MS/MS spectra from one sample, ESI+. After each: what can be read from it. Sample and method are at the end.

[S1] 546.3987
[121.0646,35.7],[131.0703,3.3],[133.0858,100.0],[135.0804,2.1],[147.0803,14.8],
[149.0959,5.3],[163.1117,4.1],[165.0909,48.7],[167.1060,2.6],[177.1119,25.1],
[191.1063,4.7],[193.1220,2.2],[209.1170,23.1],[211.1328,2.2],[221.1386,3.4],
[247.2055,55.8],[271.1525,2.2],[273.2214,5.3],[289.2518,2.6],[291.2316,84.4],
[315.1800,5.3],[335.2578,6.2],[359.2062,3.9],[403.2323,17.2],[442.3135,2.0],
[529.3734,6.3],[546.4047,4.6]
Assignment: [M+NH4]+ of C29H52O8; a weak lead is CCCCCCCCCc1ccc(OCCOCCOCCOCCOCCOCCOCCO)cc1 or something close to it. Confidence 0.51. It comes off at 6.7 min.
Assigned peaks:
- 121.0646: C8H9O+
- 147.0803: C10H11O+
- 149.0959: C10H13O+
- 163.1117: C11H15O+
- 165.0909: C10H13O2+
- 191.1063: C12H15O2+
- 209.1170: C12H17O3+
- 247.2055: C17H27O+
- 273.2214: C19H29O+
- 291.2316: C19H31O2+
- 315.1800: C16H27O6+
- 403.2323: C20H35O8+
- 529.3734: C29H53O8+ loss of NH3
- 546.4047: precursor
Ranked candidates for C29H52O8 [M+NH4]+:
- CCCCCCCCCc1ccc(OCCOCCOCCOCCOCCOCCOCCO)cc1 (21%)
- CCCCCCC(C)(C)c1ccc(OCCOCCOCCOCCOCCOCCOCCO)cc1 (17%)
- something else (62%)

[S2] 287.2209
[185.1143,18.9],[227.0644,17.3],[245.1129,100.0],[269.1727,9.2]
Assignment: Composition C16H31O4+; not identified further. This scan alone may not settle the call. Some main peaks are unassigned, so the spectrum may be mixed. It comes off at 6.7 min.

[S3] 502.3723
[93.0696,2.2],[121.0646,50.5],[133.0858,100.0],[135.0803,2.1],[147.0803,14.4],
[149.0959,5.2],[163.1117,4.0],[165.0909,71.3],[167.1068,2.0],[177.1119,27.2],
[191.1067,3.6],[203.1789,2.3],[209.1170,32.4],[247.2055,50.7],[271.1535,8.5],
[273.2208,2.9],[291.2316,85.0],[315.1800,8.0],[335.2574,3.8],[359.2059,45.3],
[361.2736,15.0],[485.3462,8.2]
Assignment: [M+NH4]+ of C27H48O7; a weak lead is CCCCCCCCCc1ccc(OCCOCCOCCOCCOCCOCCO)cc1 or something close to it. Likely class: Benzene and substituted derivatives. Confidence 0.52. It comes off at 6.7 min.
Assigned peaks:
- 121.0646: C8H9O+
- 147.0803: C10H11O+
- 149.0959: C10H13O+
- 165.0909: C10H13O2+
- 209.1170: C12H17O3+
- 247.2055: C17H27O+
- 271.1535: C14H23O5+
- 315.1800: C16H27O6+
- 359.2059: C18H31O7+
- 485.3462: C27H49O7+ loss of NH3
Ranked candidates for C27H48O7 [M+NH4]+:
- CCCCCCCCCc1ccc(OCCOCCOCCOCCOCCOCCO)cc1 (37%)
- CCCCCCC(C)(C)c1ccc(OCCOCCOCCOCCOCCOCCO)cc1 (29%)
- CCC(C)CCC(CC)c1ccc(OCCOCCOCCOCCOCCOCCO)cc1 (4%)
- something else (30%)

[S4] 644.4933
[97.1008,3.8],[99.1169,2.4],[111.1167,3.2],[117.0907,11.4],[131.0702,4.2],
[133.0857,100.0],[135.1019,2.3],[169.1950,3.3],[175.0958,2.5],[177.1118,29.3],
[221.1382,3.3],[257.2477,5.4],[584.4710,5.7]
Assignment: [M+NH4]+ of C32H66O11; a weak lead is CCCCCCCCCCCCOCCOCCOCCOCCOCCOCCOCCOCCOCCOCCO or something close to it. Confidence 0.70. It comes off at 7.0 min.
Assigned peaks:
- 117.0907: C6H13O2+
- 131.0702: C6H11O3+
- 133.0857: C6H13O3+
- 177.1118: C8H17O4+
- 257.2477: C16H33O2+
Ranked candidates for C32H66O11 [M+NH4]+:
- CCCCCCCCCCCCOCCOCCOCCOCCOCCOCCOCCOCCOCCOCCO (70%)
- something else (30%)

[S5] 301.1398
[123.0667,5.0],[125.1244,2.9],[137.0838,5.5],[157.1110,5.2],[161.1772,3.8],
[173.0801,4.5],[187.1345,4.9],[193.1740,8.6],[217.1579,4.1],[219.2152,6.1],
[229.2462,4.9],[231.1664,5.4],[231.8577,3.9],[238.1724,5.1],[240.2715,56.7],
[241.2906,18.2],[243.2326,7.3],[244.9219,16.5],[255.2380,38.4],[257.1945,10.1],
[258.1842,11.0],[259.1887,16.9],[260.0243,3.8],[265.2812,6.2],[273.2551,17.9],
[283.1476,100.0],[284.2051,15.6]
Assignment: Composition C16H22NaO4+; not identified further. This ion alone may not settle the call. It comes off at 7.0 min.

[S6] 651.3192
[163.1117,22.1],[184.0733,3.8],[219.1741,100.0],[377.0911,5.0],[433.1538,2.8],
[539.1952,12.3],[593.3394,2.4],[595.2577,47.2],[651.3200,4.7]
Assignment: Tentative formulas, best first: C30H51O15+ 0.54; C28H52NaO15+ 0.28. The first would be C30H50O15 as [M+H]+. Under C30H51O15+: fragments: 595.2577 C26H43O15+, 539.1952 C22H35O15+, 377.0911 C11H21O14+, 219.1741 C15H23O+, 163.1117 C11H15O+. Mass differences fit C4H8 to 595.2577. It comes off at 7.2 min.

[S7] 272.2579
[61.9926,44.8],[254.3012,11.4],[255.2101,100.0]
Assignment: Composition C16H34NO2+; not identified further. Some main peaks are unassigned, so the spectrum may be mixed. It comes off at 7.3 min.

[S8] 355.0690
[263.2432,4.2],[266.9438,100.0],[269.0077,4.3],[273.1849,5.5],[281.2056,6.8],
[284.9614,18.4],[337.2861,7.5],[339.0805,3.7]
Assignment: Reads as inorganic or metal-containing ion. Confidence 0.80. It comes off at 7.4 min.

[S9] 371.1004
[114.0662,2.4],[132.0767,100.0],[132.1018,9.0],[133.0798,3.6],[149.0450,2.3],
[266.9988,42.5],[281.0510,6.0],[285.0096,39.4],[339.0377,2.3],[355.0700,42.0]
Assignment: Reads as siloxane background ion. Confidence 0.95. It comes off at 7.4 min.

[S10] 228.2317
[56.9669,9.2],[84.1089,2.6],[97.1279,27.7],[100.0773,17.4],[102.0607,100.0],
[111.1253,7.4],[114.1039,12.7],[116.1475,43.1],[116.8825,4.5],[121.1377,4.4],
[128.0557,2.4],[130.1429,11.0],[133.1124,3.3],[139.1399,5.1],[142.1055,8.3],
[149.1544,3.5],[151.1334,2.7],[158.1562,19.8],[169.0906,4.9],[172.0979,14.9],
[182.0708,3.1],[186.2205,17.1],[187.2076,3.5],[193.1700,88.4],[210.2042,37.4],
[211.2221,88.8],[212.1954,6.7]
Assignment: Composition C14H30NO+; not identified further. This scan alone may not settle the call. Some main peaks are unassigned, so the spectrum may be mixed. It comes off at 7.5 min.

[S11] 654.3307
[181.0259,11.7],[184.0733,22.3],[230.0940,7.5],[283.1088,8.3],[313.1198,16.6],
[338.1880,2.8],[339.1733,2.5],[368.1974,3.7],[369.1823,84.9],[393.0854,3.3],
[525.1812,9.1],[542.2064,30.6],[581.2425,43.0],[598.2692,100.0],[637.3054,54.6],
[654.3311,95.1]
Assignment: Tentative composition C33H54NO8P2+. This scan alone may not settle the call. Confidence 0.78. It comes off at 7.8 min.
Assigned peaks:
- 181.0259: C5H10O5P+
- 184.0733: C5H15NO4P+
- 230.0940: C10H17NO3P+
- 283.1088: C14H20O4P+
- 313.1198: C15H22O5P+
- 369.1823: C19H30O5P+
- 542.2064: C25H38NO8P2+
- 581.2425: C29H43O8P2+ loss of C4H11N
- 598.2692: C29H46NO8P2+ loss of C4H8
- 637.3054: C33H51O8P2+ loss of NH3
- 654.3311: precursor

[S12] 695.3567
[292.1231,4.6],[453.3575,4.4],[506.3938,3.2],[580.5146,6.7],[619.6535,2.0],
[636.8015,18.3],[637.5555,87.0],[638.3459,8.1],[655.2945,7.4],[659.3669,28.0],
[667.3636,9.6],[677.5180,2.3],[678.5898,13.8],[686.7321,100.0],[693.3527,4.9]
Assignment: Tentative composition C35H57N2O8P2+. This ion alone may not settle the call. Some main peaks are unassigned, so the spectrum may be mixed. It comes off at 7.9 min.

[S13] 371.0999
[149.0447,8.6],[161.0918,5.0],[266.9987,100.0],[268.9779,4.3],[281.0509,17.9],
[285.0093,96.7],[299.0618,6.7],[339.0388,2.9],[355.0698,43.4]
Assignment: Fragments with one fitting formula: 161.0918 C6H13N2O3+, 149.0447 C5H9O5+. It comes off at 7.9 min.

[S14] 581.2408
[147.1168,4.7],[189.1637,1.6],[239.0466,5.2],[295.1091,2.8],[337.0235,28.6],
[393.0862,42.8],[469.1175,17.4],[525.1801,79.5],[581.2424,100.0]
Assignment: Tentative formulas, best first: C29H43O8P2+ 0.33. Mass differences fit C4H8 to 525.1801. Fragments with one fitting formula: 147.1168 C11H15+. It comes off at 8.0 min.

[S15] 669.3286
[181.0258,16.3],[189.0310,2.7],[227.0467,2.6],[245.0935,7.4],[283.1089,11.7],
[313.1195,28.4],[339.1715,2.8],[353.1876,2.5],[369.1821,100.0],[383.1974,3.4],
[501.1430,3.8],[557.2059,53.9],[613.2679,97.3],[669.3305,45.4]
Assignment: Tentative formulas, best first: C34H55O9P2+ 0.16. Mass differences fit C4H8 to 613.2679. It comes off at 8.2 min.

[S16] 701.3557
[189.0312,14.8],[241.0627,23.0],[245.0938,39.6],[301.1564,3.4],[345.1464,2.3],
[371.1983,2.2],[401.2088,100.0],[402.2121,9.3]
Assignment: Tentative composition C35H59O10P2+. Confidence 0.75. It comes off at 8.4 min.
Assigned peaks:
- 189.0312: C7H10O4P+
- 241.0627: C11H14O4P+
- 245.0938: C11H18O4P+
- 401.2088: C20H34O6P+

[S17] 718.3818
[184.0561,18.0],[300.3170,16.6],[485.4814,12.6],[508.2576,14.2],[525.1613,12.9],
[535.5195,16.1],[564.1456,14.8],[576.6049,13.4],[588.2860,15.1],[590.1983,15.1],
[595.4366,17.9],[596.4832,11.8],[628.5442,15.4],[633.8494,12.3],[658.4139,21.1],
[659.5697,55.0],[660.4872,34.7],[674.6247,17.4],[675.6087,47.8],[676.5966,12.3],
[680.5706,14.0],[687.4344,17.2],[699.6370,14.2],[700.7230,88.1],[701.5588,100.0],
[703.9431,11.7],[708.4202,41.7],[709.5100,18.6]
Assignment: Tentative composition C35H62NO10P2+. This ion alone may not settle the call. Some main peaks are unassigned, so the spectrum may be mixed. It comes off at 8.7 min.

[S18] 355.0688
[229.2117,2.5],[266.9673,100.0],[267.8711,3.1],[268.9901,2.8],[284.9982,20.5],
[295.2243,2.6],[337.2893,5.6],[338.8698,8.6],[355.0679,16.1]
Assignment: Reads as inorganic or metal-containing ion. This scan alone may not settle the call. Confidence 0.78. It comes off at 8.7 min.

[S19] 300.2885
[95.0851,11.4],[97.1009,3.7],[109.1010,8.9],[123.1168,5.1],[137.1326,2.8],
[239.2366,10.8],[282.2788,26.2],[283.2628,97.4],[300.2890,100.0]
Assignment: Likely Palmitoylethanolamide, CCCCCCCCCCCCCCCC(=O)NCCO or a close isomer (C18H37NO2, [M+H]+). Confidence 0.74. It comes off at 8.9 min.
Assigned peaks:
- 95.0851: C7H11+
- 109.1010: C8H13+
- 123.1168: C9H15+
- 239.2366: C16H31O+ loss of C2H7NO
- 282.2788: C18H36NO+ loss of H2O
- 283.2628: C18H35O2+ loss of NH3
- 300.2890: precursor
Ranked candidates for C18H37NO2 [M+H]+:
- Palmitoylethanolamide, CCCCCCCCCCCCCCCC(=O)NCCO (74%)
- 2-aminoethyl hexadecanoate, CCCCCCCCCCCCCCCC(=O)OCCN (4%)
- something else (22%)

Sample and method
Organism: Homo sapiens
Mass spectrometer: LTQ Velos ETD
Clinical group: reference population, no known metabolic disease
Material: cerebrospinal fluid
Method: LC-MS/MS lipidomics, positive mode
Data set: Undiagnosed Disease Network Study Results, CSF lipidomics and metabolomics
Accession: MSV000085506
